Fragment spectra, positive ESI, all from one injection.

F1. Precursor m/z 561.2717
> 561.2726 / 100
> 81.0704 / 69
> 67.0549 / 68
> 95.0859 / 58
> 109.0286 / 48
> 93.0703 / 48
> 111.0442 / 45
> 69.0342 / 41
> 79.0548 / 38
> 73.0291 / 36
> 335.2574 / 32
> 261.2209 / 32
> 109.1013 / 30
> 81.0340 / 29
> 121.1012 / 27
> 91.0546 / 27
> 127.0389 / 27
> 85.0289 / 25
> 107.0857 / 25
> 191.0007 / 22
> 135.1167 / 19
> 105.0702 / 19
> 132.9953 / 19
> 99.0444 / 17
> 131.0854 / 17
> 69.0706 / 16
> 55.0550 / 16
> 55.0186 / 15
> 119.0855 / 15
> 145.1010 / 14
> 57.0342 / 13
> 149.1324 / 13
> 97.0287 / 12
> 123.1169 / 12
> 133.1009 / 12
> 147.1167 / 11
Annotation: Tentative composition C27H45O10S+. Collision energy 27.5.
Fragment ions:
m/z 55.0186 C3H3O+
m/z 55.0550 C4H7+
m/z 57.0342 C3H5O+
m/z 67.0549 C5H7+
m/z 69.0342 C4H5O+
m/z 69.0706 C5H9+
m/z 73.0291 C3H5O2+
m/z 79.0548 C6H7+
m/z 81.0340 C5H5O+
m/z 81.0704 C6H9+
m/z 85.0289 C4H5O2+
m/z 91.0546 C7H7+
m/z 93.0703 C7H9+
m/z 95.0859 C7H11+
m/z 97.0287 C5H5O2+
m/z 99.0444 C5H7O2+
m/z 105.0702 C8H9+
m/z 107.0857 C8H11+
m/z 109.0286 C6H5O2+
m/z 109.1013 C8H13+
m/z 111.0442 C6H7O2+
m/z 119.0855 C9H11+
m/z 121.1012 C9H13+
m/z 123.1169 C9H15+
m/z 127.0389 C6H7O3+
m/z 131.0854 C10H11+
m/z 132.9953 C4H5O3S+
m/z 133.1009 C10H13+
m/z 135.1167 C10H15+
m/z 145.1010 C11H13+
m/z 147.1167 C11H15+
m/z 149.1324 C11H17+
m/z 191.0007 C6H7O5S+
m/z 261.2209 C18H29O+
m/z 335.2574 C21H35O3+
m/z 561.2726 C27H45O10S+ precursor

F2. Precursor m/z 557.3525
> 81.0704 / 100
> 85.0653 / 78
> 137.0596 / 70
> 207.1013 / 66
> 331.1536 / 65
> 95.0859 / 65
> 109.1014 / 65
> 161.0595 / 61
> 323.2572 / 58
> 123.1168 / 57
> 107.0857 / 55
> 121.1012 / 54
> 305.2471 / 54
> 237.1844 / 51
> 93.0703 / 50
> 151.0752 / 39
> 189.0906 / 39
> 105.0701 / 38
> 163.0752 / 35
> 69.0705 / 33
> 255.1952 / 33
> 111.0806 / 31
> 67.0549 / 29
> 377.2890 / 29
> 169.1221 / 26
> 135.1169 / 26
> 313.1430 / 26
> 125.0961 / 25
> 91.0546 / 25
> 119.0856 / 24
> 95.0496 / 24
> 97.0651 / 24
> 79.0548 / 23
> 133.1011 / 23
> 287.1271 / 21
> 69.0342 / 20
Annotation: Neutral losses: C6H12O6 to 377.2890. Fragments with one fitting formula: 135.1169 C10H15+, 133.1011 C10H13+, 125.0961 C8H13O+, 123.1168 C9H15+, 121.1012 C9H13+, 119.0856 C9H11+, 111.0806 C7H11O+, 109.1014 C8H13+, 107.0857 C8H11+, 105.0701 C8H9+, 97.0651 C6H9O+, 95.0859 C7H11+, 95.0496 C6H7O+, 93.0703 C7H9+, 91.0546 C7H7+, 85.0653 C5H9O+, 81.0704 C6H9+, 79.0548 C6H7+, 69.0705 C5H9+, 69.0342 C4H5O+, 67.0549 C5H7+. Collision energy 27.5.

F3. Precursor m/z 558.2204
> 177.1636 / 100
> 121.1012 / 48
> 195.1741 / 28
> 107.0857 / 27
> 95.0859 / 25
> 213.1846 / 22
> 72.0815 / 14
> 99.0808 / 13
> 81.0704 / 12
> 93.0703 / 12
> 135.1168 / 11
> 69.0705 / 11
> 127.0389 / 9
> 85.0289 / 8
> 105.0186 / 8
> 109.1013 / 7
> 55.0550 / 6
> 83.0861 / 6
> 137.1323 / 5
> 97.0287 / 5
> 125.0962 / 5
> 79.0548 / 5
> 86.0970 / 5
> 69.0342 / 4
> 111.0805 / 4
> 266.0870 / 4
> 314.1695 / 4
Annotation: Fragments with one fitting formula: 137.1323 C10H17+, 135.1168 C10H15+, 127.0389 C6H7O3+, 125.0962 C8H13O+, 121.1012 C9H13+, 109.1013 C8H13+, 107.0857 C8H11+, 105.0186 C3H5O4+, 99.0808 C6H11O+, 97.0287 C5H5O2+, 95.0859 C7H11+, 93.0703 C7H9+, 85.0289 C4H5O2+, 83.0861 C6H11+, 81.0704 C6H9+, 72.0815 C4H10N+, 69.0705 C5H9+. Formula candidates: C22H40NO13S+ (score 0.14, explains 97%). Collision energy 27.5.

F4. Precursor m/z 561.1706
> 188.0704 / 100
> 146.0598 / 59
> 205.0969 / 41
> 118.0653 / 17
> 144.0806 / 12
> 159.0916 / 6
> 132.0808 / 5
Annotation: Formula candidates: C26H29N2O12+ (score 0.63, explains 96%). Assuming C26H29N2O12+: fragments: 205.0969 C11H13N2O2+, 188.0704 C11H10NO2+, 159.0916 C10H11N2+, 146.0598 C9H8NO+, 144.0806 C10H10N+, 132.0808 C9H10N+, 118.0653 C8H8N+. Collision energy 27.5.

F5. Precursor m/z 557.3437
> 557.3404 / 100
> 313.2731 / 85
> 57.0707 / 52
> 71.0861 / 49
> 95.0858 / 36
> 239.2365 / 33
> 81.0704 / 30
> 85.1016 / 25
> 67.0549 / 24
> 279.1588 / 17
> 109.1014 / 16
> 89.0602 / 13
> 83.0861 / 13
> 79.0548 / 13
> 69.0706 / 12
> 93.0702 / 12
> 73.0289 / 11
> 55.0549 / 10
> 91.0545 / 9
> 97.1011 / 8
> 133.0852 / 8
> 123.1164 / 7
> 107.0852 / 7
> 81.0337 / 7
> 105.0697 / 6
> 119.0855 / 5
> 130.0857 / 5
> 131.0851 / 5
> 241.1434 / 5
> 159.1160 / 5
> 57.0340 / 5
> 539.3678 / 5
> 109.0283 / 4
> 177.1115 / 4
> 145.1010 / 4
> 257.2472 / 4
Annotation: Fragments with one fitting formula: 131.0851 C10H11+, 123.1164 C9H15+, 119.0855 C9H11+, 109.1014 C8H13+, 107.0852 C8H11+, 105.0697 C8H9+, 97.1011 C7H13+, 95.0858 C7H11+, 93.0702 C7H9+, 91.0545 C7H7+, 89.0602 C4H9O2+, 85.1016 C6H13+, 83.0861 C6H11+, 81.0704 C6H9+, 81.0337 C5H5O+, 79.0548 C6H7+, 73.0289 C3H5O2+, 71.0861 C5H11+, 69.0706 C5H9+, 67.0549 C5H7+, 57.0340 C3H5O+. Collision energy 27.5.

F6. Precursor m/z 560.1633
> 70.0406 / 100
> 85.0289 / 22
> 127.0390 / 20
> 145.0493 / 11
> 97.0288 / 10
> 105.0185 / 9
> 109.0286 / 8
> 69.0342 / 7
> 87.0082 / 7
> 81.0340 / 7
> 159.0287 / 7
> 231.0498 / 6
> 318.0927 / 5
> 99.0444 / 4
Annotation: Fragments with one fitting formula: 127.0390 C6H7O3+, 109.0286 C6H5O2+, 105.0185 C3H5O4+, 97.0288 C5H5O2+, 87.0082 C3H3O3+, 85.0289 C4H5O2+, 81.0340 C5H5O+, 69.0342 C4H5O+. Collision energy 27.5.

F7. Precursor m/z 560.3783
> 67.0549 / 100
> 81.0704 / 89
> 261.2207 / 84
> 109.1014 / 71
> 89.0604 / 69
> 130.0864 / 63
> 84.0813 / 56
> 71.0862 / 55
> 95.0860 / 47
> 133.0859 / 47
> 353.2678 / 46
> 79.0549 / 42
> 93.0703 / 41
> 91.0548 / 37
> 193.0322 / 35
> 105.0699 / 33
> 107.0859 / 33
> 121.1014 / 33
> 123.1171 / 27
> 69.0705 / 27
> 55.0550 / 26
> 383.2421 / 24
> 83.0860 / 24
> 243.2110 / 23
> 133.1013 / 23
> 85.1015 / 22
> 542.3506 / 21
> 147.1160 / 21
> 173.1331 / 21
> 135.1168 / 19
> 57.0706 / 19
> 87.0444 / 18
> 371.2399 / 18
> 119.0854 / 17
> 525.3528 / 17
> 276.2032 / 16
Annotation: Tentative composition C29H54NO9+. The call may need more than this one scan. Collision energy 27.5.
Fragment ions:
m/z 55.0550 C4H7+
m/z 57.0706 C4H9+
m/z 67.0549 C5H7+
m/z 69.0705 C5H9+
m/z 71.0862 C5H11+
m/z 79.0549 C6H7+
m/z 81.0704 C6H9+
m/z 83.0860 C6H11+
m/z 85.1015 C6H13+
m/z 87.0444 C4H7O2+
m/z 89.0604 C4H9O2+
m/z 91.0548 C7H7+
m/z 93.0703 C7H9+
m/z 95.0860 C7H11+
m/z 105.0699 C8H9+
m/z 107.0859 C8H11+
m/z 109.1014 C8H13+
m/z 119.0854 C9H11+
m/z 121.1014 C9H13+
m/z 123.1171 C9H15+
m/z 133.0859 C6H13O3+
m/z 133.1013 C10H13+
m/z 135.1168 C10H15+
m/z 147.1160 C11H15+
m/z 173.1331 C13H17+
m/z 243.2110 C18H27+
m/z 261.2207 C18H29O+
m/z 353.2678 C21H37O4+
m/z 383.2421 C21H35O6+

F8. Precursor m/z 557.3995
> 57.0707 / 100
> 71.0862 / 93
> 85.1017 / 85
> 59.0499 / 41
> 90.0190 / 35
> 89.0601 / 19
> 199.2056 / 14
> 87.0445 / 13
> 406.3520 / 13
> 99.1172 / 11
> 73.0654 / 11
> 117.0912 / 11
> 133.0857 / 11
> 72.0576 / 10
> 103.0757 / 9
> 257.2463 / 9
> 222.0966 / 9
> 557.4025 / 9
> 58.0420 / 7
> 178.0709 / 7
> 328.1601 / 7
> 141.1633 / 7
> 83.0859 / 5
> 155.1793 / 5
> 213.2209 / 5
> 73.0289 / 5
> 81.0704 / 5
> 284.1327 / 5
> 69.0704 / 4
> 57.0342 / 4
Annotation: Fragments with one fitting formula: 133.0857 C6H13O3+, 117.0912 C6H13O2+, 103.0757 C5H11O2+, 99.1172 C7H15+, 89.0601 C4H9O2+, 87.0445 C4H7O2+, 85.1017 C6H13+, 83.0859 C6H11+, 73.0654 C4H9O+, 71.0862 C5H11+. Collision energy 27.5.

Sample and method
Study organism: Pithecellobium dulce
MS platform: Q Exactive
Title: Reference metabolome of Pithecellobium dulce, several tissues, redundant spectra removed
